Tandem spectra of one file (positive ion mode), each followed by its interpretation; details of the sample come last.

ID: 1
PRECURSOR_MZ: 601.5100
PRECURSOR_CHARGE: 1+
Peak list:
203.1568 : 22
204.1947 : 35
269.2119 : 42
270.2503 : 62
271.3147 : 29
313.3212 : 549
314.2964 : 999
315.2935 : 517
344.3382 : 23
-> Best ion formula, uncertain: C39H67O4+. The selected precursor is its M+2 isotope peak. Observed at 15.1 min.

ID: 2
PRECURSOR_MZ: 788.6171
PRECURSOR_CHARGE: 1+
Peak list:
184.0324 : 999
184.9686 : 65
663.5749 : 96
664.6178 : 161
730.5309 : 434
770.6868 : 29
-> Best ion formula, uncertain: C44H87NO8P+. A better scan would help confirm this. Observed at 23.0 min.

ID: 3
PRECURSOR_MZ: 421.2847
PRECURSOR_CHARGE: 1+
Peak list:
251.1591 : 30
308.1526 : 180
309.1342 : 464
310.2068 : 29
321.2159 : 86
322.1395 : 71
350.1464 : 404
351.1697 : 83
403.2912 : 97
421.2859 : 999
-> Ion formula C27H37N2O2+; adduct and structure open. A better scan would help confirm this. Observed at 14.6 min.

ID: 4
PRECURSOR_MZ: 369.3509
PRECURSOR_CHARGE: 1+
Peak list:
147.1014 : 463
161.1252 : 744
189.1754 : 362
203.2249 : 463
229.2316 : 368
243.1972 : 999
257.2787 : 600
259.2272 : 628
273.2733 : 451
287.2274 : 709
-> Ion formula C27H45+; adduct and structure open. A better scan would help confirm this. Much of the strong signal is not assigned to this ion. Observed at 13.4 min.

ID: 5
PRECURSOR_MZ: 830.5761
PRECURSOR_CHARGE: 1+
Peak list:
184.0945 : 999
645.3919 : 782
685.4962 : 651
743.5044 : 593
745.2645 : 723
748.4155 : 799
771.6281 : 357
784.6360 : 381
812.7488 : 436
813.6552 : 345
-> Best ion formula, uncertain: C48H80NO10+. This ion alone may not settle the call. Observed at 15.8 min.

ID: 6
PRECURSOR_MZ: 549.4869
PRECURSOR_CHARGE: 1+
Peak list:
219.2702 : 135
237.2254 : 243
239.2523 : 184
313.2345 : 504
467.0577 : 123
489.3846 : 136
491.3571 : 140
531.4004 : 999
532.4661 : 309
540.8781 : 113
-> Ion formula C35H65O4+; adduct and structure open. A better scan would help confirm this. Much of the strong signal is not assigned to this ion. Observed at 15.0 min.

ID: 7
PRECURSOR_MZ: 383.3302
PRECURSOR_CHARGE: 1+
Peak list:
157.0326 : 142
213.1582 : 99
239.1755 : 104
247.2649 : 209
298.8645 : 100
301.2831 : 97
323.1496 : 180
325.3466 : 102
365.3204 : 999 <C27H41+ loss of H2O>
366.4203 : 153
-> Likely formula C27H42O ([M+H]+, ion C27H43O+). Class: Steroids and steroid derivatives. Observed at 12.6 min.
Candidates, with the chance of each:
7-dehydrodesmosterol, CC(C)=CCCC(C)C1CCC2C3=CC=C4CC(O)CCC4(C)C3CCC21C as [M+H]+ (35%)
cholesta-5,7-dien-3beta,25-diol, CC(CCCC(C)(C)O)C1CCC2C3=CC=C4CC(O)CCC4(C)C3CCC21C as [M+H-H2O]+ (9%)
CC(C)CCCC(C)C1CCC2C3=CC=C4CC(O)CCC4(C)C3=CCC21C as [M+H]+ (6%)
something else (50%)

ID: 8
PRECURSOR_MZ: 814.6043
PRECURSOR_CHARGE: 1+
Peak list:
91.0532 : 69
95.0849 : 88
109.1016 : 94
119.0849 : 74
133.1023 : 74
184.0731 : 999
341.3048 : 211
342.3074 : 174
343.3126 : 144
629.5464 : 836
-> By mass alone: 119.0849 C9H11+, 109.1016 C8H13+, 95.0849 C7H11+. Formula: undetermined. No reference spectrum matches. Observed at 18.2 min.

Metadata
Sample origin: Homo sapiens
MS platform: LTQ Velos ETD
Sample: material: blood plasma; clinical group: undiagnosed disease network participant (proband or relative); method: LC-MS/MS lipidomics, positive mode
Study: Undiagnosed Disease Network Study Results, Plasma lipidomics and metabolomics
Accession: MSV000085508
